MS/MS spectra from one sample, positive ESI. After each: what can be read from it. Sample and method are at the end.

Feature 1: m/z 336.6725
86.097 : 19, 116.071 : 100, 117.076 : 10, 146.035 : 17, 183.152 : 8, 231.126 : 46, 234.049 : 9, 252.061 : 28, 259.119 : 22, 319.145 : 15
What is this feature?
Small ions: 116.071 C5H10NO2+, 86.097 C5H12N+. Commonly read as 86.097 (leucine or isoleucine immonium), though other structures fit. No formula scored well. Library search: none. Eluted at 3.1 min.

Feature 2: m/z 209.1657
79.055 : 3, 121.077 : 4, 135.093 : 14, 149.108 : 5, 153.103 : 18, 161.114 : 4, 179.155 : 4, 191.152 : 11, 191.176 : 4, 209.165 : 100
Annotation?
Tentative composition C12H21N2O+. Estimated probability 0.70. Eluted at 3.1 min.
Peak assignments: 79.055 C6H7+ | 121.077 C7H9N2+ loss of C5H12O | 135.093 C8H11N2+ loss of C4H10O | 149.108 C9H13N2+ loss of C3H8O | 153.103 C8H13N2O+ loss of C4H8 | 179.155 C11H19N2+ loss of CH2O | 209.165 precursor

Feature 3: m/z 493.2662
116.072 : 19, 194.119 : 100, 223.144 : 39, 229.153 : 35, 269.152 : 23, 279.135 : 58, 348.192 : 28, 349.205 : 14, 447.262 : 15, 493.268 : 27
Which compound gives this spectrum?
Likely formula C24H36N4O7 ([M+H]+, ion C24H37N4O7+). Estimated probability 0.83. Eluted at 3.1 min.
Peak assignments: 116.072 C5H10NO2+ | 194.119 C11H16NO2+ | 223.144 C12H19N2O2+ | 269.152 C13H21N2O4+ | 279.135 C14H19N2O4+ | 348.192 C18H26N3O4+ | 447.262 C23H35N4O5+ loss of CH2O2 | 493.268 precursor

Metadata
Organism listed for the study: Homo sapiens
Instrument: maXis
Preparation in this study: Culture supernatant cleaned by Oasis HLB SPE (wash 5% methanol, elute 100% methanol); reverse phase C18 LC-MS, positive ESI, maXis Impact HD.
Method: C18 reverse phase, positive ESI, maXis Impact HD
Setting: anaerobic
Extract: SPE, 100% methanol elution
Material: culture supernatant
Medium: tryptic soy broth
Data set: HMP cultures full set
Repository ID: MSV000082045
